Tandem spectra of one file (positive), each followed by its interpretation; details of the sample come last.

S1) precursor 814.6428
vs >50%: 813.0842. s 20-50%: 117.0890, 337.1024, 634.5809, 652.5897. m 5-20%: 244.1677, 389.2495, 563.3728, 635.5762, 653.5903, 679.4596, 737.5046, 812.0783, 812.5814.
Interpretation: Ion formula probably C46H88NO10+. A better scan would help confirm this. tR 530 s.

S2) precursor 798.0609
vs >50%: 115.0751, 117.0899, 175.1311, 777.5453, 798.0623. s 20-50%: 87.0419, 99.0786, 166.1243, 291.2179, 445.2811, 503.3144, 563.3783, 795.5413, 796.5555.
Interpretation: By mass alone: 115.0751 C6H11O2+. tR 530 s.

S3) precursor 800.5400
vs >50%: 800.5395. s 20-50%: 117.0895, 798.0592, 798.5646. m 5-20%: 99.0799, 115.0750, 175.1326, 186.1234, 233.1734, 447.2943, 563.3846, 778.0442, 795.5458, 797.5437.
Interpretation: Ion formula probably C43H79NO10P+. A better scan would help confirm this. tR 531 s.

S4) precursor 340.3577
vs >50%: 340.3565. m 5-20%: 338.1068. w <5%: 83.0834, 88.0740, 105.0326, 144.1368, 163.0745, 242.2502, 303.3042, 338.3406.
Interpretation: Ion formula probably C22H46NO+. tR 532 s.

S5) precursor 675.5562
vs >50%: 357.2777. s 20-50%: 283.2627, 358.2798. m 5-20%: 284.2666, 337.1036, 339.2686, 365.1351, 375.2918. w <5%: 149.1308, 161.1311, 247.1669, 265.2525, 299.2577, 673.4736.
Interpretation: Ion formula probably C42H75O6+. tR 533 s.
Fragment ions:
- 357.2777 = C24H37O2+
- 339.2686 = C24H35O+
- 283.2627 = C18H35O2+
- 265.2525 = C18H33O+
Chance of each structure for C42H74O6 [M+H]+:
- CCCCCCC(O)CCCCCCCCCCC(=O)OC1CCC2(C)C(CCC3C2CC(O)C2(C)C(C(C)CCC(=O)O)CCC32)C1 (in silico), p=0.07
- CCCCCCC(O)CCCCCCCCCCC(=O)OC1CCC2(C)C(C1)CC(O)C1C2CCC2(C)C(C(C)CCC(=O)O)CCC12 (in silico), p=0.04
- other, p=0.89

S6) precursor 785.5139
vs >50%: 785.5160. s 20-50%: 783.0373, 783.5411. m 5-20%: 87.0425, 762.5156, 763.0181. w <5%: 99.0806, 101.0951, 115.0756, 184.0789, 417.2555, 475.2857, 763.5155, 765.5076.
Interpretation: By mass alone: 115.0756 C6H11O2+, 99.0806 C6H11O+. tR 534 s.

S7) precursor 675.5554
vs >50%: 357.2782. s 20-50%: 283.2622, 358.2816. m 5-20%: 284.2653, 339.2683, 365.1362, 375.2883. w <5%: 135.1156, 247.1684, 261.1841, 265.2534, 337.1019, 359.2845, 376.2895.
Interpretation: Ion C42H75O6+, likely [M+H]+ of C42H74O6; structure open. Class: Steroids and steroid derivatives. tR 535 s.
Fragment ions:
- 375.2883 = C24H39O3+
- 357.2782 = C24H37O2+
- 339.2683 = C24H35O+
- 283.2622 = C18H35O2+
Chance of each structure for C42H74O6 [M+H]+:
- CCCCCCC(O)CCCCCCCCCCC(=O)OC1CCC2(C)C(CCC3C2CC(O)C2(C)C(C(C)CCC(=O)O)CCC32)C1 (in silico), p=0.08
- CCCCCCC(O)CCCCCCCCCCC(=O)OC1CCC2(C)C(C1)CC(O)C1C2CCC2(C)C(C(C)CCC(=O)O)CCC12 (in silico), p=0.06
- other, p=0.86

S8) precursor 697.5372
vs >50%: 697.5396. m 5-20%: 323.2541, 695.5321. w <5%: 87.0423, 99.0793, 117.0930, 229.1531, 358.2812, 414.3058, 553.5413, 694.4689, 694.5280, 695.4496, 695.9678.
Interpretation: Ion formula probably C42H74NaO6+. This ion alone may not settle the call. tR 535 s.

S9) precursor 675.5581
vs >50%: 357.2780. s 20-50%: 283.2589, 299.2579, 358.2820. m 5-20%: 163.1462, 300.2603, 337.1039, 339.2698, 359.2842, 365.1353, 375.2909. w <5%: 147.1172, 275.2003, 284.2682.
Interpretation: Ion C42H75O6+, likely [M+H]+ of C42H74O6; structure open. Class: Steroids and steroid derivatives. A better scan would help confirm this. tR 536 s.
Fragment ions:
- 357.2780 = C24H37O2+
- 299.2579 = C18H35O3+
- 275.2003 = C18H27O2+
- 147.1172 = C11H15+
Chance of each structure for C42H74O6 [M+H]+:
- CCCCCCC(O)CCCCCCCCCCC(=O)OC1CCC2(C)C(CCC3C2CC(O)C2(C)C(C(C)CCC(=O)O)CCC32)C1 (in silico), p=0.07
- CCCCCCC(O)CCCCCCCCCCC(=O)OC1CCC2(C)C(C1)CC(O)C1C2CCC2(C)C(C(C)CCC(=O)O)CCC12 (in silico), p=0.05
- other, p=0.88

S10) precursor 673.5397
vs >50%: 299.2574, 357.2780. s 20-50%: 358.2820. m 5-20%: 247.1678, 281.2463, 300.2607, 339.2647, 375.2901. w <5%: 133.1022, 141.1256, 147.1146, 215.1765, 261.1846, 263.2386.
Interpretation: Tentatively CCCCCCCCC=CCCCCCCCC(=O)OC1CCC2(C)C(C1)CC(O)C1C2CC(O)C2(C)C(C(C)CCC(=O)O)CCC12 or a related isomer (C42H72O6, [M+H]+). tR 537 s.
Fragment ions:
- 375.2901 = C24H39O3+
- 357.2780 = C24H37O2+
- 299.2574 = C18H35O3+
- 281.2463 = C18H33O2+
- 261.1846 = C17H25O2+
- 247.1678 = C16H23O2+

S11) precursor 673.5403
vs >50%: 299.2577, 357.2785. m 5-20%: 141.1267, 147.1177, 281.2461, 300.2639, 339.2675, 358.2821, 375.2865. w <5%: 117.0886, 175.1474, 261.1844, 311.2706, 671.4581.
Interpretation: Tentatively CCCCCCCCC=CCCCCCCCC(=O)OC1CCC2(C)C(C1)CC(O)C1C2CC(O)C2(C)C(C(C)CCC(=O)O)CCC12 or a related isomer (C42H72O6, [M+H]+). tR 538 s.
Fragment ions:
- 357.2785 = C24H37O2+
- 339.2675 = C24H35O+
- 299.2577 = C18H35O3+
- 281.2461 = C18H33O2+
- 261.1844 = C17H25O2+
- 175.1474 = C13H19+
- 141.1267 = C9H17O+

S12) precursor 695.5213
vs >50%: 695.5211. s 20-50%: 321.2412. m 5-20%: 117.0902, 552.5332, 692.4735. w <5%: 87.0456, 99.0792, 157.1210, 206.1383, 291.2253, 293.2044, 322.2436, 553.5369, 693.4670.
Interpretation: Ion formula probably C42H72NaO6+. This ion alone may not settle the call. tR 538 s.

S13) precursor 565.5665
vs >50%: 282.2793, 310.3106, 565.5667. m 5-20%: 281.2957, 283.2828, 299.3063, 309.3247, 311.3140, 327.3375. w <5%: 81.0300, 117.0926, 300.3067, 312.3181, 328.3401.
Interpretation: Likely N-[2-(hexadecanoylamino)ethyl]octadecanamide, CCCCCCCCCCCCCCCCCC(=O)NCCNC(=O)CCCCCCCCCCCCCCC or a close isomer (C36H72N2O2, [M+H]+). tR 539 s.
Fragment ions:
- 565.5667 = precursor
- 327.3375 = C20H43N2O+
- 310.3106 = C20H40NO+
- 309.3247 = C20H41N2+
- 299.3063 = C18H39N2O+
- 282.2793 = C18H36NO+
- 281.2957 = C18H37N2+
Chance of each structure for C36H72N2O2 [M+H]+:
- N-[2-(hexadecanoylamino)ethyl]octadecanamide, CCCCCCCCCCCCCCCCCC(=O)NCCNC(=O)CCCCCCCCCCCCCCC, p=0.72
- other, p=0.28

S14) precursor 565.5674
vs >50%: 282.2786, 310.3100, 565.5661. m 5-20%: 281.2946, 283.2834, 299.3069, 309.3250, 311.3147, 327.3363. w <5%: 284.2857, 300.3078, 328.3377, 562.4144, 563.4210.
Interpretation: Tentatively N-[2-(hexadecanoylamino)ethyl]octadecanamide, CCCCCCCCCCCCCCCCCC(=O)NCCNC(=O)CCCCCCCCCCCCCCC or a related isomer (C36H72N2O2, [M+H]+). A better scan would help confirm this. tR 540 s.
Fragment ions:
- 565.5661 = precursor
- 327.3363 = C20H43N2O+
- 310.3100 = C20H40NO+
- 309.3250 = C20H41N2+
- 282.2786 = C18H36NO+
- 281.2946 = C18H37N2+
Chance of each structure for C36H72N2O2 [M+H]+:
- N-[2-(hexadecanoylamino)ethyl]octadecanamide, CCCCCCCCCCCCCCCCCC(=O)NCCNC(=O)CCCCCCCCCCCCCCC, p=0.69
- other, p=0.31

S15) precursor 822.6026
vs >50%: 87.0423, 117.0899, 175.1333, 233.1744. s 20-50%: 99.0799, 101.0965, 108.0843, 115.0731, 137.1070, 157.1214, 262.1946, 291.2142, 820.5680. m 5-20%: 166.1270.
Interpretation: By mass alone: 137.1070 C8H13N2+, 101.0965 C6H13O+. tR 540 s.

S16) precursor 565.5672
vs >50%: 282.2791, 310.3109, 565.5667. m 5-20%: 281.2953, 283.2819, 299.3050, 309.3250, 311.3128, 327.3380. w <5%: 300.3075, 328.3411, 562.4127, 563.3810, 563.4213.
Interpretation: Likely N-[2-(hexadecanoylamino)ethyl]octadecanamide, CCCCCCCCCCCCCCCCCC(=O)NCCNC(=O)CCCCCCCCCCCCCCC or a close isomer (C36H72N2O2, [M+H]+). Class: Fatty Acyls. tR 541 s.
Fragment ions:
- 565.5667 = precursor
- 327.3380 = C20H43N2O+
- 310.3109 = C20H40NO+
- 309.3250 = C20H41N2+
- 299.3050 = C18H39N2O+
- 282.2791 = C18H36NO+
- 281.2953 = C18H37N2+
Chance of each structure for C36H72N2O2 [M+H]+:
- N-[2-(hexadecanoylamino)ethyl]octadecanamide, CCCCCCCCCCCCCCCCCC(=O)NCCNC(=O)CCCCCCCCCCCCCCC, p=0.73
- other, p=0.27

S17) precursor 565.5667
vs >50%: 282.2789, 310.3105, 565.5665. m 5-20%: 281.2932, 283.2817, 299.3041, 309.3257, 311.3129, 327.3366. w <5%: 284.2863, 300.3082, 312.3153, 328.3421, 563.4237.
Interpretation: Likely N-[2-(hexadecanoylamino)ethyl]octadecanamide, CCCCCCCCCCCCCCCCCC(=O)NCCNC(=O)CCCCCCCCCCCCCCC or a close isomer (C36H72N2O2, [M+H]+). Class: Fatty Acyls. tR 542 s.
Fragment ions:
- 565.5665 = precursor
- 327.3366 = C20H43N2O+
- 310.3105 = C20H40NO+
- 309.3257 = C20H41N2+
- 299.3041 = C18H39N2O+
- 282.2789 = C18H36NO+
Chance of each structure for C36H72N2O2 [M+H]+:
- N-[2-(hexadecanoylamino)ethyl]octadecanamide, CCCCCCCCCCCCCCCCCC(=O)NCCNC(=O)CCCCCCCCCCCCCCC, p=0.73
- other, p=0.27

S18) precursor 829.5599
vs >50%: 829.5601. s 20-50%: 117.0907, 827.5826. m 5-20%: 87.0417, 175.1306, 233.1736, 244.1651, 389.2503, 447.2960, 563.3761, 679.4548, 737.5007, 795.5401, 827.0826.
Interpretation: By mass alone: 117.0907 C6H13O2+. tR 543 s.

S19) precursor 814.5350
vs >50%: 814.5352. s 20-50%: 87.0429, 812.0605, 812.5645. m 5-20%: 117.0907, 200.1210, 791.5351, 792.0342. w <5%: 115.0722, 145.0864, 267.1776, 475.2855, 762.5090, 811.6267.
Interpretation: By mass alone: 145.0864 C7H13O3+, 117.0907 C6H13O2+. tR 544 s.

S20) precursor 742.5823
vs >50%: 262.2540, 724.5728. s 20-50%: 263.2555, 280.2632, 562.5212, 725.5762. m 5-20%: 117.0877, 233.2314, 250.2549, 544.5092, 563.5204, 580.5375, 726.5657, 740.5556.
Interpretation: The ion is C42H80NO9+. A better scan would help confirm this. tR 544 s.
Fragment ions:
- 724.5728 = C42H78NO8+
- 563.5204 = C40H67O+
- 562.5212 = C36H68NO3+
- 544.5092 = C36H66NO2+
- 280.2632 = C18H34NO+

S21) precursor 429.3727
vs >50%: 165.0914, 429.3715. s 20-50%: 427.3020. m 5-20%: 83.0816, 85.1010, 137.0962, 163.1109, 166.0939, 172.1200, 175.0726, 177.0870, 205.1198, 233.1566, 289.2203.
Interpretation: The ion is C29H49O2+. tR 545 s.

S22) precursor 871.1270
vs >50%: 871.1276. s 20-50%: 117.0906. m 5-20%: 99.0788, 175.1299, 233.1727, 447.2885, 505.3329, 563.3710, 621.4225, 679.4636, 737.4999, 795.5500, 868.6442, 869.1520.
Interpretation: By mass alone: 117.0906 C6H13O2+. tR 547 s.

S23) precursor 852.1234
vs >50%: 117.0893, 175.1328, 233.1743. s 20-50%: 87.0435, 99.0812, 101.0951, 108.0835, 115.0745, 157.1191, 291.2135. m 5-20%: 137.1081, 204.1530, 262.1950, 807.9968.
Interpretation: By mass alone: 87.0435 C4H7O2+. tR 548 s.

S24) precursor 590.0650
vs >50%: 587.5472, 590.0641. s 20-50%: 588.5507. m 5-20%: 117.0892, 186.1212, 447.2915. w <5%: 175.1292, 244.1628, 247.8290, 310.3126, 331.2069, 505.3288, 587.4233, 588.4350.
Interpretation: Likely inorganic or metal-containing ion. tR 550 s.

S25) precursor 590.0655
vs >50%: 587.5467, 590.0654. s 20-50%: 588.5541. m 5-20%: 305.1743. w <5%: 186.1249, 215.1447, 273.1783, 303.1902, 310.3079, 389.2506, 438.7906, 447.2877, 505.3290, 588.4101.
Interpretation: Likely inorganic or metal-containing ion. A better scan would help confirm this. tR 551 s.

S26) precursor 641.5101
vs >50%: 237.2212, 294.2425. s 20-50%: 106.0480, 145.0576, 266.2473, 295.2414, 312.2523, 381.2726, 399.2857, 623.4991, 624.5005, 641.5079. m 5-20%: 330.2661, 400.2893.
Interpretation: Ion C36H69N2O7+, likely [M+H]+ of C36H68N2O7; structure open. Class: Carboxylic acids and derivatives. tR 552 s.
Fragment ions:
- 641.5079 = precursor
- 623.4991 = C36H67N2O6+
- 399.2857 = C21H39N2O5+
- 381.2726 = C21H37N2O4+
- 330.2661 = C21H34N2O+•
- 312.2523 = C18H34NO3+
- 295.2414 = C22H31+
- 294.2425 = C18H32NO2+
- 266.2473 = C17H32NO+
- 237.2212 = C16H29O+
Chance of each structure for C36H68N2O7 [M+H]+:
- Topostin D (D640), CCCCCCCCCCCCCC(CC(=O)NCC(=O)NC(CO)C(=O)O)OC(=O)CCCCCCCCCCCC(C)C, p=0.14
- CC(C)CCCCCCCCCCCC(=O)OC(CCCCCCCCCCC(C)C)CC(=O)NCC(=O)NC(CO)C(=O)O, p=0.14
- NAGlySer 15:0/16:0, CCCCCCCCCCCCCCC(=O)OC(CCCCCCCC)CCCCCCC(=O)NCC(=O)NC(CO)C(=O)O, p=0.04
- other, p=0.68

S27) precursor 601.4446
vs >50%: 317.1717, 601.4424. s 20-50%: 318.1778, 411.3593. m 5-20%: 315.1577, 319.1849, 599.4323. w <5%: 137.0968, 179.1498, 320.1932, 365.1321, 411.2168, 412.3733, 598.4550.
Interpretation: Ion formula probably C37H61O6+. A better scan would help confirm this. tR 553 s.

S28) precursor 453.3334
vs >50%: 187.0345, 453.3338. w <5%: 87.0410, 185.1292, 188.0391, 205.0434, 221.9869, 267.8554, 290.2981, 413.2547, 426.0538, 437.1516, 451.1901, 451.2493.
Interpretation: Ion formula probably C30H45O3+. A better scan would help confirm this. tR 553 s.

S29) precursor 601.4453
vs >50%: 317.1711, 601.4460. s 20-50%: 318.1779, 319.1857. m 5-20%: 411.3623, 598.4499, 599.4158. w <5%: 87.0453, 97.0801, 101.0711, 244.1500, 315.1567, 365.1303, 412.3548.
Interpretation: Ion formula probably C37H61O6+. A better scan would help confirm this. Much of the strong signal is not assigned to this ion. tR 553 s.

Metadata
Source: Homo sapiens
Acquired on: maXis
Study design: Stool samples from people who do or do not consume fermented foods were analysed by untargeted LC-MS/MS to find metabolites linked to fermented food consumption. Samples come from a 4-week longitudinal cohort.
Material: feces
Data set: Danone fermentation study
